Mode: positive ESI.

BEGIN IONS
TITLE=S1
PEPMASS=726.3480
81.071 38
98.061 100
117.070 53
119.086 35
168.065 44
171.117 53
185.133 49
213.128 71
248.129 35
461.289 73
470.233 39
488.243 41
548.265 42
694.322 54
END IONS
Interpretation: Precursor loses CH4O to 694.322. Small ions: 171.117 C13H15+, 119.086 C9H11+, 117.070 C9H9+, 98.061 C5H8NO+, 81.071 C6H9+. Energy setting: 27.5.

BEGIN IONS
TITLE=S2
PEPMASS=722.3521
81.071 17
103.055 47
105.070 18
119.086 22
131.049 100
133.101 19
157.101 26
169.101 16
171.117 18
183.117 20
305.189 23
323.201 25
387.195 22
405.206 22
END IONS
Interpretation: Tentative formulas, best first: C33H57NO14P+ (score 0.29, explains 100%); C38H53NNaO11+ (score 0.14, explains 100%). Small ions: 171.117 C13H15+, 169.101 C13H13+, 157.101 C12H13+, 133.101 C10H13+, 119.086 C9H11+, 105.070 C8H9+, 103.055 C8H7+, 81.071 C6H9+. Energy setting: 27.5.

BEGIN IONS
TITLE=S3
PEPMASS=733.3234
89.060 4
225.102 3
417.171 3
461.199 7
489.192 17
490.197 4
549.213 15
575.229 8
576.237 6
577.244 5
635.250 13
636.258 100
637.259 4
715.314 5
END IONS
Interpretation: Tentative formulas, best first: C42H45N4O8+ (score 0.25, explains 93%). Energy setting: 27.5.

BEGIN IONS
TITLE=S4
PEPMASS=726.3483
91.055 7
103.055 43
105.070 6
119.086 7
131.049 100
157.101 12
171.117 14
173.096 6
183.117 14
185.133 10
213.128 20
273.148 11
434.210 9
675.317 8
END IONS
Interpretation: C39H52NO12+; most likely C39H48O12 as [M+NH4]+. No structure assigned. (p = 0.79). Energy setting: 27.5.
Structure candidates for C39H48O12 [M+NH4]+, most likely first: 30% Taxinine J, C=C1C(OC(=O)C=Cc2ccccc2)CC(OC(C)=O)C2(C)C(OC(C)=O)C(OC(C)=O)C3=C(C)C(OC(C)=O)CC(C(OC(C)=O)C12)C3(C)C | 26% C=C1C(OC(C)=O)CC(OC(C)=O)C2(C)C(OC(C)=O)C(OC(C)=O)C3=C(C)C(OC(=O)C=Cc4ccccc4)CC(C(OC(C)=O)C12)C3(C)C | 44% not listed
Peak formulas, by exact mass: 91.055: C7H7+ | 103.055: C8H7+ | 105.070: C8H9+ | 119.086: C9H11+ | 131.049: C9H7O+ | 157.101: C12H13+ | 171.117: C13H15+ | 173.096: C12H13O+ | 183.117: C14H15+ | 185.133: C14H17+ | 213.128: C15H17O+

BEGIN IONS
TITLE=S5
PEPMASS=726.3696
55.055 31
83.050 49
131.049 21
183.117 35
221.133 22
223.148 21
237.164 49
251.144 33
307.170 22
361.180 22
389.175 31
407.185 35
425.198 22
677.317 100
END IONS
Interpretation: Best ion formula, uncertain: C36H56NO14+. (p = 0.84). Energy setting: 27.5.
Peak formulas, by exact mass: 55.055: C4H7+ | 83.050: C5H7O+ | 131.049: C9H7O+ | 183.117: C14H15+ | 221.133: C17H17+ | 223.148: C17H19+ | 237.164: C18H21+ | 251.144: C18H19O+ | 307.170: C21H23O2+ | 361.180: C24H25O3+ | 389.175: C25H25O4+ | 677.317: C35H49O13+ (CH7NO lost)

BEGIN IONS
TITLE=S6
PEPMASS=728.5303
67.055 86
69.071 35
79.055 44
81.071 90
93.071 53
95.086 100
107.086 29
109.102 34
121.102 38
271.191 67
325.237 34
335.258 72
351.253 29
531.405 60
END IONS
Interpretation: C40H74NO10+; most likely C40H70O10 as [M+NH4]+. No structure assigned. (p = 0.78). Energy setting: 27.5.
Peak formulas, by exact mass: 67.055: C5H7+ | 69.071: C5H9+ | 79.055: C6H7+ | 81.071: C6H9+ | 93.071: C7H9+ | 95.086: C7H11+ | 107.086: C8H11+ | 109.102: C8H13+ | 121.102: C9H13+ | 271.191: C15H27O4+ | 325.237: C19H33O4+ | 335.258: C21H35O3+ | 351.253: C21H35O4+

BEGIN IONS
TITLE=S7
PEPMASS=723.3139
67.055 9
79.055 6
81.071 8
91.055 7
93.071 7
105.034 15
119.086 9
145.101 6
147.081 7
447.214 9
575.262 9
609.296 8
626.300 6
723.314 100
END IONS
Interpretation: Small ions: 145.101 C11H13+, 119.086 C9H11+, 93.071 C7H9+, 91.055 C7H7+, 79.055 C6H7+. Often a marker: 91.055 (benzyl or tropylium); isomers are possible. Energy setting: 27.5.

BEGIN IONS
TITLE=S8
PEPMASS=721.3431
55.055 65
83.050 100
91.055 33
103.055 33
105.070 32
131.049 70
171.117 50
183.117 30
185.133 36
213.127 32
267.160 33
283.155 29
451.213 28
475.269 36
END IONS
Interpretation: C37H53O14+; most likely C37H52O14 as [M+H]+. No structure assigned. (p = 0.77). Energy setting: 27.5.
Peak formulas, by exact mass: 55.055: C4H7+ | 83.050: C5H7O+ | 91.055: C7H7+ | 103.055: C8H7+ | 105.070: C8H9+ | 131.049: C9H7O+ | 171.117: C13H15+ | 183.117: C14H15+ | 185.133: C14H17+ | 213.127: C15H17O+ | 267.160: C15H23O4+ | 283.155: C15H23O5+ | 451.213: C27H31O6+ | 475.269: C27H39O7+

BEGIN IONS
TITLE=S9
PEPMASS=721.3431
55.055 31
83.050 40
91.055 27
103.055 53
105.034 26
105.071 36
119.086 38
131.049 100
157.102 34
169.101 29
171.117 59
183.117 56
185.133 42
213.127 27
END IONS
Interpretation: C37H53O14+; most likely C37H52O14 as [M+H]+. No structure assigned. (p = 0.77). Energy setting: 27.5.
Peak formulas, by exact mass: 55.055: C4H7+ | 83.050: C5H7O+ | 91.055: C7H7+ | 103.055: C8H7+ | 105.034: C7H5O+ | 105.071: C8H9+ | 119.086: C9H11+ | 131.049: C9H7O+ | 157.102: C12H13+ | 169.101: C13H13+ | 171.117: C13H15+ | 183.117: C14H15+ | 185.133: C14H17+ | 213.127: C15H17O+

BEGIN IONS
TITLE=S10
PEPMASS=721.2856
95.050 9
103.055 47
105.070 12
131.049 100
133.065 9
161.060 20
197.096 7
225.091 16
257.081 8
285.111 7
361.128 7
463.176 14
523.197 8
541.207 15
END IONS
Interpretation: Best ion formula, uncertain: C39H45O13+. (p = 0.60). Energy setting: 27.5.
Peak formulas, by exact mass: 95.050: C6H7O+ | 103.055: C8H7+ | 105.070: C8H9+ | 131.049: C9H7O+ | 133.065: C9H9O+ | 161.060: C10H9O2+ | 197.096: C14H13O+ | 225.091: C15H13O2+ | 257.081: C15H13O4+ | 463.176: C27H27O7+ | 523.197: C29H31O9+ (C10H14O4 lost) | 541.207: C29H33O10+ (C10H12O3 lost)

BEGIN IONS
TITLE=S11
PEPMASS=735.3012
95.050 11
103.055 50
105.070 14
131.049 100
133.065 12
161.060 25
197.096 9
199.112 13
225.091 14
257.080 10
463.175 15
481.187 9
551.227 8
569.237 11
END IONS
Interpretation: C40H47O13+; most likely C40H46O13 as [M+H]+. No structure assigned. (p = 0.82). Energy setting: 27.5.
Peak formulas, by exact mass: 95.050: C6H7O+ | 103.055: C8H7+ | 105.070: C8H9+ | 131.049: C9H7O+ | 133.065: C9H9O+ | 161.060: C10H9O2+ | 197.096: C14H13O+ | 199.112: C14H15O+ | 225.091: C15H13O2+ | 463.175: C27H27O7+ | 481.187: C27H29O8+

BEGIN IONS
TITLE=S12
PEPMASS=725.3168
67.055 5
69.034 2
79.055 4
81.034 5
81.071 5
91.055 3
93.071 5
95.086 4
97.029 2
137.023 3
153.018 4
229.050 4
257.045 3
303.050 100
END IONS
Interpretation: Likely CCC=CCC=CCC=CCCCCCCCC(=O)OCC1OC(Oc2c(-c3ccc(O)c(O)c3)oc3cc(O)cc(O)c3c2=O)C(O)C(O)C1O or a close isomer (C39H48O13, [M+H]+). (p = 0.74). Energy setting: 27.5.
Structure candidates for C39H48O13 [M+H]+, most likely first: 74% CCC=CCC=CCC=CCCCCCCCC(=O)OCC1OC(Oc2c(-c3ccc(O)c(O)c3)oc3cc(O)cc(O)c3c2=O)C(O)C(O)C1O | 26% not listed
Peak formulas, by exact mass: 67.055: C5H7+ | 79.055: C6H7+ | 81.034: C5H5O+ | 81.071: C6H9+ | 93.071: C7H9+ | 303.050: C15H11O7+

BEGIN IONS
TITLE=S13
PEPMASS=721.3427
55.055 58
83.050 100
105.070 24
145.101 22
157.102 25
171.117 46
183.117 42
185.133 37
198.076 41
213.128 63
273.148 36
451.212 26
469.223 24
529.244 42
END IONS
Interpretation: C37H53O14+; most likely C37H52O14 as [M+H]+. No structure assigned. (p = 0.77). Energy setting: 27.5.
Peak formulas, by exact mass: 55.055: C4H7+ | 83.050: C5H7O+ | 105.070: C8H9+ | 145.101: C11H13+ | 157.102: C12H13+ | 171.117: C13H15+ | 183.117: C14H15+ | 185.133: C14H17+ | 213.128: C15H17O+ | 451.212: C27H31O6+ | 469.223: C27H33O7+ | 529.244: C29H37O9+ (C8H16O5 lost)

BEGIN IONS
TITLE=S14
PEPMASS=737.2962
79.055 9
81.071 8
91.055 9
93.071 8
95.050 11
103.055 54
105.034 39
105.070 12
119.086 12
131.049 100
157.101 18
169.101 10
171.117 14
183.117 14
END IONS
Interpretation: Tentative formulas, best first: C43H45O11+ (score 0.59, explains 96%). If right, neutral C43H44O11, [M+H]+. Assuming C43H45O11+: assigned ions: 183.117 C14H15+, 171.117 C13H15+, 169.101 C13H13+, 157.101 C12H13+, 131.049 C9H7O+, 119.086 C9H11+, 105.070 C8H9+, 105.034 C7H5O+, 103.055 C8H7+, 95.050 C6H7O+, 93.071 C7H9+, 91.055 C7H7+, 81.071 C6H9+, 79.055 C6H7+. Energy setting: 27.5.

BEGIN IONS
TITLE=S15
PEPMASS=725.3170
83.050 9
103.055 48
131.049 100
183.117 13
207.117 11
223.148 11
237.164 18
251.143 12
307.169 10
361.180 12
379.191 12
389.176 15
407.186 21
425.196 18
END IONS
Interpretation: C39H49O13+; most likely C39H48O13 as [M+H]+. No structure assigned. (p = 0.77). Energy setting: 27.5.
Structure candidates for C39H48O13 [M+H]+, most likely first: 37% Taxuspine D, C=C1C(OC(=O)C=Cc2ccccc2)CC(OC(C)=O)C2(C)C(OC(C)=O)C(OC(C)=O)C3(O)C(C)=C(OC(C)=O)CC(C(OC(C)=O)C12)C3(C)C | 6% CC(=O)OC1=C(C)C(OC(C)=O)CC(OC(=O)C=Cc2ccccc2)C(CO)=CC(OC(C)=O)C2CC(OC(C)=O)C(C)=C(C1OC(C)=O)C2(C)C | 3% 2-Deacetyltaxuspine X, CC(=O)OCC1=CC(O)C2CC(OC(C)=O)C(C)=C(C(OC(C)=O)C(OC(C)=O)=C(C)C(OC(C)=O)CC1OC(=O)C=Cc1ccccc1)C2(C)C | 54% not listed
Peak formulas, by exact mass: 83.050: C5H7O+ | 103.055: C8H7+ | 131.049: C9H7O+ | 183.117: C14H15+ | 207.117: C16H15+ | 223.148: C17H19+ | 237.164: C18H21+ | 251.143: C18H19O+ | 307.169: C21H23O2+ | 361.180: C24H25O3+ | 379.191: C24H27O4+ | 389.176: C25H25O4+ | 407.186: C25H27O5+ | 425.196: C25H29O6+

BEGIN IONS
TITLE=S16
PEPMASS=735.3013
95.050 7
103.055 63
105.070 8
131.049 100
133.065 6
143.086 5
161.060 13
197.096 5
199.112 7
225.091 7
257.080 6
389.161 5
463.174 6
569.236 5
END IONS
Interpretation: C40H47O13+; most likely C40H46O13 as [M+H]+. No structure assigned. (p = 0.82). Energy setting: 27.5.
Peak formulas, by exact mass: 95.050: C6H7O+ | 103.055: C8H7+ | 105.070: C8H9+ | 131.049: C9H7O+ | 133.065: C9H9O+ | 143.086: C11H11+ | 161.060: C10H9O2+ | 197.096: C14H13O+ | 199.112: C14H15O+ | 225.091: C15H13O2+ | 389.161: C21H25O7+ | 569.236: C38H33O5+ (C2H14O8 lost)

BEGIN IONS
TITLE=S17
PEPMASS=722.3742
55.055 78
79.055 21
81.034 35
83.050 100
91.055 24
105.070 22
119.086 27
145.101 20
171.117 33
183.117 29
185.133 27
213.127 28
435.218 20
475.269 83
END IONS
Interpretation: Best ion formula, uncertain: C37H56NO13+. (p = 0.58). Energy setting: 27.5.
Peak formulas, by exact mass: 55.055: C4H7+ | 79.055: C6H7+ | 81.034: C5H5O+ | 83.050: C5H7O+ | 91.055: C7H7+ | 105.070: C8H9+ | 119.086: C9H11+ | 145.101: C11H13+ | 171.117: C13H15+ | 183.117: C14H15+ | 185.133: C14H17+ | 213.127: C15H17O+ | 475.269: C27H39O7+

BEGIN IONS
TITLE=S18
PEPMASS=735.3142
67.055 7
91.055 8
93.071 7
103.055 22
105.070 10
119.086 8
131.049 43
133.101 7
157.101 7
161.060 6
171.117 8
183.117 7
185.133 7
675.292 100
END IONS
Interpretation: Small ions: 157.101 C12H13+, 133.101 C10H13+, 119.086 C9H11+, 105.070 C8H9+, 103.055 C8H7+, 93.071 C7H9+, 91.055 C7H7+, 67.055 C5H7+. Energy setting: 27.5.

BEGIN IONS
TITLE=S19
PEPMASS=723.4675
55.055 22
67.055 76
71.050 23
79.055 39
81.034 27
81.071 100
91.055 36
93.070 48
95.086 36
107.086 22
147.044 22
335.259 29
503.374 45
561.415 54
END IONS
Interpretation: Best ion formula, uncertain: C40H67O11+. (p = 0.56). Energy setting: 27.5.
Peak formulas, by exact mass: 55.055: C4H7+ | 67.055: C5H7+ | 71.050: C4H7O+ | 79.055: C6H7+ | 81.034: C5H5O+ | 81.071: C6H9+ | 91.055: C7H7+ | 93.070: C7H9+ | 95.086: C7H11+ | 107.086: C8H11+ | 147.044: C9H7O2+ | 335.259: C21H35O3+ | 503.374: C31H51O5+ | 561.415: C34H57O6+ (C6H10O5 lost)

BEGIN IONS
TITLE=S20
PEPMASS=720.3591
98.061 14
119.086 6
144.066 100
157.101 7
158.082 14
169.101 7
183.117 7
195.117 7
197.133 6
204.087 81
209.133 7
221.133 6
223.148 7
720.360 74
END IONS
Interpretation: Tentative formulas, best first: C37H54NO13+ (score 0.62, explains 100%). Assuming C37H54NO13+: main product ions: 223.148 C17H19+, 221.133 C17H17+, 209.133 C16H17+, 204.087 C8H14NO5+, 197.133 C15H17+, 195.117 C15H15+, 183.117 C14H15+, 169.101 C13H13+, 158.082 C7H12NO3+, 157.101 C12H13+, 119.086 C9H11+. Energy setting: 27.5.

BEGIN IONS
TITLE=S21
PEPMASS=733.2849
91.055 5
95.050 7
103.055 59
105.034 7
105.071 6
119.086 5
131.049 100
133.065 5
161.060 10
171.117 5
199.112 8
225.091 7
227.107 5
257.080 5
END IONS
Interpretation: C40H45O13+; most likely C40H44O13 as [M+H]+. No structure assigned. (p = 0.83). Energy setting: 27.5.
Peak formulas, by exact mass: 91.055: C7H7+ | 95.050: C6H7O+ | 103.055: C8H7+ | 105.034: C7H5O+ | 105.071: C8H9+ | 119.086: C9H11+ | 131.049: C9H7O+ | 133.065: C9H9O+ | 161.060: C10H9O2+ | 171.117: C13H15+ | 199.112: C14H15O+ | 225.091: C15H13O2+ | 227.107: C15H15O2+

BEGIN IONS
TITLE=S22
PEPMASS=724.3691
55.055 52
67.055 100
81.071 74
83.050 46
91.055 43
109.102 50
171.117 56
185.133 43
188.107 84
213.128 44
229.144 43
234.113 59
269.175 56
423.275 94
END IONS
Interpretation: Small ions: 171.117 C13H15+, 109.102 C8H13+, 91.055 C7H7+, 83.050 C5H7O+. Often a marker: 91.055 (benzyl or tropylium); isomers are possible. Energy setting: 27.5.

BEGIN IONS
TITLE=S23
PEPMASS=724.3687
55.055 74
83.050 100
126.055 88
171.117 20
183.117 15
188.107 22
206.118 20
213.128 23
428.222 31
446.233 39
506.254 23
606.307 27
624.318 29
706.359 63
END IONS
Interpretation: Best ion formula, uncertain: C40H54NO11+. (p = 0.79). Energy setting: 27.5.
Peak formulas, by exact mass: 55.055: C4H7+ | 83.050: C5H7O+ | 126.055: C6H8NO2+ | 171.117: C13H15+ | 183.117: C14H15+ | 188.107: C12H14NO+ | 206.118: C12H16NO2+ | 213.128: C15H17O+ | 428.222: C28H30NO3+ | 446.233: C28H32NO4+ | 506.254: C30H36NO6+ | 606.307: C35H44NO8+ (C5H10O3 lost) | 624.318: C35H46NO9+ (C5H8O2 lost) | 706.359: C40H52NO10+ (H2O lost)

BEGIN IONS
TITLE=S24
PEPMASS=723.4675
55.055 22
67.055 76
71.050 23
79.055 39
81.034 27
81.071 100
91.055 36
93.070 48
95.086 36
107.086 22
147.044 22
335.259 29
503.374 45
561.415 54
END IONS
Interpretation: Best ion formula, uncertain: C40H67O11+. (p = 0.56). Energy setting: 27.5.
Peak formulas, by exact mass: 55.055: C4H7+ | 67.055: C5H7+ | 71.050: C4H7O+ | 79.055: C6H7+ | 81.034: C5H5O+ | 81.071: C6H9+ | 91.055: C7H7+ | 93.070: C7H9+ | 95.086: C7H11+ | 107.086: C8H11+ | 147.044: C9H7O2+ | 335.259: C21H35O3+ | 503.374: C31H51O5+ | 561.415: C34H57O6+ (C6H10O5 lost)

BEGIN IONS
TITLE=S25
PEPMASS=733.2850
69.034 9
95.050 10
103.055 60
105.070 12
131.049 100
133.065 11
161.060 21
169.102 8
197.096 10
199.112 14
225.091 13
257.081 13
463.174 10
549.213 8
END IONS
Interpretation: C40H45O13+; most likely C40H44O13 as [M+H]+. No structure assigned. (p = 0.83). Energy setting: 27.5.
Peak formulas, by exact mass: 69.034: C4H5O+ | 95.050: C6H7O+ | 103.055: C8H7+ | 105.070: C8H9+ | 131.049: C9H7O+ | 133.065: C9H9O+ | 161.060: C10H9O2+ | 169.102: C13H13+ | 197.096: C14H13O+ | 199.112: C14H15O+ | 225.091: C15H13O2+ | 257.081: C15H13O4+ | 549.213: C31H33O9+ (C9H12O4 lost)

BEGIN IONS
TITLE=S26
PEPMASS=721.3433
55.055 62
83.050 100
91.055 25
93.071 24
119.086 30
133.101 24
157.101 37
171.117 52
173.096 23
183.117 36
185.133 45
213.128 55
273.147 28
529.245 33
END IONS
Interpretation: C37H53O14+; most likely C37H52O14 as [M+H]+. No structure assigned. (p = 0.78). Energy setting: 27.5.
Peak formulas, by exact mass: 55.055: C4H7+ | 83.050: C5H7O+ | 91.055: C7H7+ | 93.071: C7H9+ | 119.086: C9H11+ | 133.101: C10H13+ | 157.101: C12H13+ | 171.117: C13H15+ | 173.096: C12H13O+ | 183.117: C14H15+ | 185.133: C14H17+ | 213.128: C15H17O+ | 529.245: C29H37O9+ (C8H16O5 lost)

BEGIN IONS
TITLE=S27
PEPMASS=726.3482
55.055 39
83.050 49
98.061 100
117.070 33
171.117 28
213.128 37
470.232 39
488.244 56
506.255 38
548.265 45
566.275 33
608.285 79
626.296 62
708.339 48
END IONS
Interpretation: Best ion formula, uncertain: C39H52NO12+. (p = 0.56). Energy setting: 27.5.
Peak formulas, by exact mass: 55.055: C4H7+ | 83.050: C5H7O+ | 98.061: C5H8NO+ | 117.070: C9H9+ | 171.117: C13H15+ | 213.128: C15H17O+ | 470.232: C30H32NO4+ | 488.244: C30H34NO5+ | 506.255: C30H36NO6+ | 548.265: C32H38NO7+ (C7H14O5 lost) | 566.275: C32H40NO8+ (C7H12O4 lost) | 608.285: C34H42NO9+ (C5H10O3 lost) | 626.296: C34H44NO10+ (C5H8O2 lost) | 708.339: C39H50NO11+ (H2O lost)

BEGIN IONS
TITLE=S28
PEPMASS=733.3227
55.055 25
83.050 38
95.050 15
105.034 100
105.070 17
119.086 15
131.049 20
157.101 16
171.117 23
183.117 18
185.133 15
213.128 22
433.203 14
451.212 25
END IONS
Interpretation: Tentative formulas, best first: C41H49O12+ (score 0.51, explains 94%). If right, neutral C41H48O12, [M+H]+. Assuming C41H49O12+: assigned ions: 451.212 C27H31O6+, 433.203 C27H29O5+, 213.128 C15H17O+, 185.133 C14H17+, 183.117 C14H15+, 171.117 C13H15+, 157.101 C12H13+, 131.049 C9H7O+, 119.086 C9H11+, 105.070 C8H9+, 105.034 C7H5O+, 95.050 C6H7O+, 83.050 C5H7O+, 55.055 C4H7+. Energy setting: 27.5.

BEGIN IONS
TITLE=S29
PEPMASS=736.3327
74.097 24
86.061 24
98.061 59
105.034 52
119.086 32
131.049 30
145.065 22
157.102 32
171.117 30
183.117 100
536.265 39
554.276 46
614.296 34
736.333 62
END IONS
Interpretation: Best ion formula, uncertain: C40H50NO12+. (p = 0.83). Energy setting: 27.5.
Peak formulas, by exact mass: 74.097: C4H12N+ | 86.061: C4H8NO+ | 98.061: C5H8NO+ | 105.034: C7H5O+ | 119.086: C9H11+ | 131.049: C9H7O+ | 145.065: C10H9O+ | 157.102: C12H13+ | 171.117: C13H15+ | 183.117: C14H15+ | 536.265: C31H38NO7+ | 554.276: C31H40NO8+ (C9H10O4 lost) | 614.296: C33H44NO10+ (C7H6O2 lost) | 736.333: precursor

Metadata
Organism listed for the study: Melia azedarach
Mass spectrometer: Q Exactive
Dataset: Reference metabolome of Melia azedarach, several tissues, redundant spectra removed
